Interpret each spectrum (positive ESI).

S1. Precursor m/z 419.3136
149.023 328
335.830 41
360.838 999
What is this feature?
C26H43O4+; most likely C26H42O4 as [M+H]+. No structure assigned. Some main peaks are unassigned, so the spectrum may be mixed. It comes off at 5077 s.

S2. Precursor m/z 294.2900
100.112 51 C6H14N+
140.143 999 C9H18N+
180.174 180 C12H22N+
182.190 399 C12H24N+
195.185 674 C12H23N2+ (loss of C6H13N)
197.200 45 C12H25N2+ (loss of C6H11N)
237.232 274 C15H29N2+ (loss of C3H7N)
294.291 527 precursor
Which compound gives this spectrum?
C18H36N3+; most likely C18H35N3 as [M+H]+. No structure assigned. (p = 0.87). It comes off at 5045 s.

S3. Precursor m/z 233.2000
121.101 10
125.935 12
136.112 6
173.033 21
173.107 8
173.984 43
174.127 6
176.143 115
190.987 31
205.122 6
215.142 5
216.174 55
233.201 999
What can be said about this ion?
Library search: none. No formula scored well. Precursor loses NH3 to 216.174. Fragments with one fitting formula: 174.127 C12H16N+, 121.101 C9H13+. It comes off at 5054 s.

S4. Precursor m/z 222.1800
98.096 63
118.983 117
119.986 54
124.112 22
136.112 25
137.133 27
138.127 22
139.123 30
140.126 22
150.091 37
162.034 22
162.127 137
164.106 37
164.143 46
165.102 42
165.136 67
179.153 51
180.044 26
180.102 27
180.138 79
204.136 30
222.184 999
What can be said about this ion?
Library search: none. No formula scored well. It comes off at 5100 s.

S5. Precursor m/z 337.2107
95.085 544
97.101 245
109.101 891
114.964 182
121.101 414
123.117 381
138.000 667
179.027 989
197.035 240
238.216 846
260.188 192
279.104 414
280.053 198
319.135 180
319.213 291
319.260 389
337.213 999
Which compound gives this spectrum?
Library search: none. No formula scored well. Fragments with one fitting formula: 123.117 C9H15+, 121.101 C9H13+, 109.101 C8H13+, 97.101 C7H13+, 95.085 C7H11+. It comes off at 5085 s.

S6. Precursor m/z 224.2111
98.096 98 C6H12N+
100.112 93 C6H14N+
110.096 84 C7H12N+
112.112 53 C7H14N+
122.096 41 C8H12N+
124.112 99 C8H14N+
125.107 141 C7H13N2+ (loss of C6H13N)
127.123 46 C7H15N2+ (loss of C6H11N)
138.127 91 C9H16N+ (loss of C4H10N2)
141.138 48 C8H17N2+ (loss of C5H9N)
152.143 57 C10H18N+ (loss of C3H8N2)
153.138 55 C9H17N2+ (loss of C4H9N)
164.106 94
164.143 999 C11H18N+ (loss of C2H8N2)
165.138 51 C10H17N2+ (loss of C3H9N)
167.154 359 C10H19N2+ (loss of C3H7N)
181.170 74 C11H21N2+ (loss of C2H5N)
182.117 44
182.153 386
207.185 118 C13H23N2+ (loss of NH3)
What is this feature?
C13H26N3+; most likely C13H25N3 as [M+H]+. No structure assigned. (p = 0.87). It comes off at 5051 s.
Candidates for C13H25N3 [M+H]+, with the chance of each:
CC(C)C1N2CC3(C)CN1CC(C)(C2)C3N: 11%
none of these: 89%

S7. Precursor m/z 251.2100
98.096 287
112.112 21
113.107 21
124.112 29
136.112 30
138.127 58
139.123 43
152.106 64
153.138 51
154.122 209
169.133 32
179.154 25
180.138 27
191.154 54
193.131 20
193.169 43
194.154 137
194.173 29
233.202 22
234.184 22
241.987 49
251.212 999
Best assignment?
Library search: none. Ranked ion formulas (unconfirmed): C15H27N2O+, score 0.90. The first would be C15H26N2O as [M+H]+. If C15H27N2O+: assigned ions: 234.184 C15H24NO+, 194.154 C12H20NO+, 193.169 C12H21N2+, 191.154 C12H19N2+, 180.138 C11H18NO+, 179.154 C11H19N2+, 169.133 C9H17N2O+, 154.122 C9H16NO+, 153.138 C9H17N2+, 152.106 C9H14NO+, 139.123 C8H15N2+, 138.127 C9H16N+, 136.112 C9H14N+, 124.112 C8H14N+, 113.107 C6H13N2+, 112.112 C7H14N+, 98.096 C6H12N+. It comes off at 5031 s.

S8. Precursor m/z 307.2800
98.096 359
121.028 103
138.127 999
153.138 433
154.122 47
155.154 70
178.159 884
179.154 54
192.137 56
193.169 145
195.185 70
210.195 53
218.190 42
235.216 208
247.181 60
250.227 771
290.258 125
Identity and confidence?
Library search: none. No formula scored well. Fragments with one fitting formula: 98.096 C6H12N+. It comes off at 5056 s.

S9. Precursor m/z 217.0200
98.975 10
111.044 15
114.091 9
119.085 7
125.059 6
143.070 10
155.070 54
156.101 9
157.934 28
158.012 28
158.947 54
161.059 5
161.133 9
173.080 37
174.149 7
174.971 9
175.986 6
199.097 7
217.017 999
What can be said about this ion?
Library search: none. No formula scored well. It comes off at 5103 s.

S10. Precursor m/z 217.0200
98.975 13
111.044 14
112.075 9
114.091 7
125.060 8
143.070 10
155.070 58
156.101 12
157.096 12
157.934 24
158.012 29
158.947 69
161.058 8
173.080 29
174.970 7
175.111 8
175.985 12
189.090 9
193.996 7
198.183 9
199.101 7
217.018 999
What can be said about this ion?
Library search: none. No formula scored well. It comes off at 5040 s.

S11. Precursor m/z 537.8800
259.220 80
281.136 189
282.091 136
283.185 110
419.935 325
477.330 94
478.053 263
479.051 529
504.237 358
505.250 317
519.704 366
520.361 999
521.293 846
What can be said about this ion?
Likely inorganic or metal-containing ion. This scan alone may not settle the call. (p = 0.77). It comes off at 5071 s.

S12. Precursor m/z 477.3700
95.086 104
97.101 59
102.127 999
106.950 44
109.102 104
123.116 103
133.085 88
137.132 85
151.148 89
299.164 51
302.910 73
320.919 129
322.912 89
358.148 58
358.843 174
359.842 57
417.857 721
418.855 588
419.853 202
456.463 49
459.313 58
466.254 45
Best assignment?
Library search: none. No formula scored well. Fragments with one fitting formula: 151.148 C11H19+, 137.132 C10H17+, 123.116 C9H15+, 109.102 C8H13+, 102.127 C6H16N+, 97.101 C7H13+, 95.086 C7H11+. It comes off at 5046 s.

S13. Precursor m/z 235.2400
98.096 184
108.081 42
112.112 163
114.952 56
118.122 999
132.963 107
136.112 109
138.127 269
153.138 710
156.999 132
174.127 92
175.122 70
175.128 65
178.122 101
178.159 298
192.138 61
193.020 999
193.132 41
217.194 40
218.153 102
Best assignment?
The ion at 118.122 would be the monomer if this is a proton-bound dimer. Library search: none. No formula scored well. It comes off at 5104 s.

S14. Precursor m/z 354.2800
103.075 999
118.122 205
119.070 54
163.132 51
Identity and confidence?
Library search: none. No formula scored well. Fragments with one fitting formula: 163.132 C8H19O3+, 119.070 C5H11O3+, 118.122 C6H16NO+, 103.075 C5H11O2+. It comes off at 5064 s.

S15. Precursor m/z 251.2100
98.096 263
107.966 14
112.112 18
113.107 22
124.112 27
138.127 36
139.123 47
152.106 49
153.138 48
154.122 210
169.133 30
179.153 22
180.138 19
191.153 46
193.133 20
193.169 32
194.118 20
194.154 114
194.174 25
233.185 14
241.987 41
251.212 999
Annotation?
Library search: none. Ranked ion formulas (unconfirmed): C15H27N2O+, score 0.73. The first would be C15H26N2O as [M+H]+. If C15H27N2O+: assigned ions: 194.154 C12H20NO+, 193.169 C12H21N2+, 193.133 C11H17N2O+, 191.153 C12H19N2+, 180.138 C11H18NO+, 169.133 C9H17N2O+, 154.122 C9H16NO+, 153.138 C9H17N2+, 152.106 C9H14NO+, 139.123 C8H15N2+, 138.127 C9H16N+, 124.112 C8H14N+, 113.107 C6H13N2+, 112.112 C7H14N+, 98.096 C6H12N+. It comes off at 5090 s.

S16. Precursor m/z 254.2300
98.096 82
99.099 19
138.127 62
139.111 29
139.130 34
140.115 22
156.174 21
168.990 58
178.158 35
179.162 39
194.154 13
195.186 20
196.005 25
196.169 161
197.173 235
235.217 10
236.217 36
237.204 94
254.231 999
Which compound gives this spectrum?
Ion formula probably C15H29N2O+. What was isolated is the M+1 isotope of that ion. It comes off at 5052 s.

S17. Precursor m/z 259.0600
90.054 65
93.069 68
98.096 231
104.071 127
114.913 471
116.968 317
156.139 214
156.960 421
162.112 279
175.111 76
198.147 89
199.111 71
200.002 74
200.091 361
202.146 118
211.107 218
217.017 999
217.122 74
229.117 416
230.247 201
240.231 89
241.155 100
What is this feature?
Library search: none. No formula scored well. Fragments with one fitting formula: 104.071 C4H10NO2+, 98.096 C6H12N+, 90.054 C3H8NO2+. It comes off at 5091 s.

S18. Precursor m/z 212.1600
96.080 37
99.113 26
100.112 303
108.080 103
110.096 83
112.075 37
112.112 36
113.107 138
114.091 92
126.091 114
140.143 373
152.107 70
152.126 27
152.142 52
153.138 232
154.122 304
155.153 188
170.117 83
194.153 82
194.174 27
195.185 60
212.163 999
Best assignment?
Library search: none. No formula scored well. Fragments with one fitting formula: 100.112 C6H14N+. It comes off at 5036 s.

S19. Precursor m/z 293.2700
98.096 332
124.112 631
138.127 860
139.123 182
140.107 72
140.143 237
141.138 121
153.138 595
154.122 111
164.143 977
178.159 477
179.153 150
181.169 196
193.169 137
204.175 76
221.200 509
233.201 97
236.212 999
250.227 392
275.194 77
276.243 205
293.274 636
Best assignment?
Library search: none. Ranked ion formulas (unconfirmed): C17H33N4+, score 0.65. The first would be C17H32N4 as [M+H]+. If C17H33N4+: main product ions: 276.243 C17H30N3+, 250.227 C15H28N3+, 236.212 C14H26N3+, 233.201 C15H25N2+, 221.200 C14H25N2+, 193.169 C12H21N2+, 181.169 C11H21N2+, 179.153 C11H19N2+, 178.159 C12H20N+, 164.143 C11H18N+, 153.138 C9H17N2+, 141.138 C8H17N2+, 140.143 C9H18N+, 139.123 C8H15N2+, 138.127 C9H16N+, 124.112 C8H14N+, 98.096 C6H12N+. Precursor loses NH3 to 276.243. It comes off at 5059 s.

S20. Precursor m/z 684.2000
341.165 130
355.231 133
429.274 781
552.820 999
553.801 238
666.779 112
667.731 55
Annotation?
Likely siloxane background ion. This scan alone may not settle the call. (p = 0.93). It comes off at 5044 s.

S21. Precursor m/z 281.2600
98.096 12 C6H12N+
100.112 48 C6H14N+
124.112 16 C8H14N+
125.096 23 C8H13O+
126.127 47 C8H16N+
138.127 11 C9H16N+
139.111 24 C9H15O+
140.143 75 C9H18N+
141.146 48
164.143 28 C11H18N+
169.178 14
181.168 28
182.153 121 C11H20NO+ (loss of C6H13N)
182.173 26
196.170 11 C12H22NO+ (loss of C5H11N)
206.190 13 C14H24N+ (loss of C3H9NO)
224.200 166 C14H26NO+ (loss of C3H7N)
238.216 64 C15H28NO+ (loss of C2H5N)
263.248 21 C17H31N2+ (loss of H2O)
264.231 70 C17H30NO+ (loss of NH3)
264.267 11
281.258 999 precursor
Annotation?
C17H33N2O+; most likely C17H32N2O as [M+H]+. No structure assigned. (p = 0.73). It comes off at 5067 s.

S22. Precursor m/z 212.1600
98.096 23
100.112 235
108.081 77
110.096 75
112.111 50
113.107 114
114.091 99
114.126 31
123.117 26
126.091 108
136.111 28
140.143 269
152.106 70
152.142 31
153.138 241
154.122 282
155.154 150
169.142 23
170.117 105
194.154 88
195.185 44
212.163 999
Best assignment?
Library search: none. No formula scored well. Fragments with one fitting formula: 100.112 C6H14N+. It comes off at 5105 s.

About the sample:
Organism: Homo sapiens
Acquired on: LTQ Orbitrap Velos
Time: 36 h
Material: primary human airway epithelial cells
Treatment: icMERS-CoV infection
Method: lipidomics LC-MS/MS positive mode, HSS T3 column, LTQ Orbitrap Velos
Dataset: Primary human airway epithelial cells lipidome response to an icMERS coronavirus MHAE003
